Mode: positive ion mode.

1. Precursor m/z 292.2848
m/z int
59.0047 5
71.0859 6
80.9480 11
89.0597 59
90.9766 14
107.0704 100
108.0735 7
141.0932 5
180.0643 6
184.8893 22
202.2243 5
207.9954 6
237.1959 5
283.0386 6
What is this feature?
[M+NH4]+ of C16H34O3; a weak lead is 2-(2-dodecoxyethoxy)ethanol, CCCCCCCCCCCCOCCOCCO or something close to it. A better scan would help confirm this. RT = 361 s.
Ranked candidates for C16H34O3 [M+NH4]+: 0.57 2-(2-dodecoxyethoxy)ethanol, CCCCCCCCCCCCOCCOCCO; 0.43 none of these
Peaks: 71.0859 C5H11+; 107.0704 C4H11O3+

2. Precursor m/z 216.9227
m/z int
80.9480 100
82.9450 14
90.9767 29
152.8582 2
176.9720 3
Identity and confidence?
Reads as salt cluster ion (C2O2ClF3Na3+). RT = 362 s

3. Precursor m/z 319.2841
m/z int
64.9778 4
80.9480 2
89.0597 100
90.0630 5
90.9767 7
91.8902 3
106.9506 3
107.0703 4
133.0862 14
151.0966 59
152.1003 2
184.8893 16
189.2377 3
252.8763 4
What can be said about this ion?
Likely Triethylene Glycol Monododecyl Ether, CCCCCCCCCCCCOCCOCCOCCO or a close isomer (C18H38O4, [M+H]+). Likely class: Organooxygen compounds. RT = 360 s.
Ranked candidates for C18H38O4 [M+H]+: 0.80 Triethylene Glycol Monododecyl Ether, CCCCCCCCCCCCOCCOCCOCCO; 0.20 none of these
Peaks: 107.0703 C4H11O3+; 151.0966 C6H15O4+

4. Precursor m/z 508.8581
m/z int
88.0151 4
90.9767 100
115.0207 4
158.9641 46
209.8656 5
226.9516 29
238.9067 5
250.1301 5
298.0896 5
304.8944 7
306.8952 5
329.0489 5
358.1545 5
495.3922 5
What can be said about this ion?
Reads as inorganic or metal-containing ion. RT = 361 s

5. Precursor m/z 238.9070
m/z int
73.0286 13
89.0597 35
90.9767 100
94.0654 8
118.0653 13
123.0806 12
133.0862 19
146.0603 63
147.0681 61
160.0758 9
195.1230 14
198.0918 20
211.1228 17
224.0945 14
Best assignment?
No formula scored well. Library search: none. RT = 361 s

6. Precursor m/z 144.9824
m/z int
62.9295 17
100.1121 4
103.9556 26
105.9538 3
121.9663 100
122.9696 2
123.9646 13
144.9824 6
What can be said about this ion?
Reads as inorganic or metal-containing ion. RT = 362 s

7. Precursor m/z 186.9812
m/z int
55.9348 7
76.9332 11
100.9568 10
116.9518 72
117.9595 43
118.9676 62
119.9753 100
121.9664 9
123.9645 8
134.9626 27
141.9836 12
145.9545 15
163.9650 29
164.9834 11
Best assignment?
Reads as inorganic or metal-containing ion. RT = 362 s

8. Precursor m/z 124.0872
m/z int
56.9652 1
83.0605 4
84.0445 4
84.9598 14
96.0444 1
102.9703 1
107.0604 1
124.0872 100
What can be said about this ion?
Ion formula probably C6H10N3+. This spectrum alone may not be enough to confirm it. RT = 362 s

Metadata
Instrument: Q Exactive
Sample: blank injection
Study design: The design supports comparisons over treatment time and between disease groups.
Dataset: Untargeted Metabolomics Samples UCSD
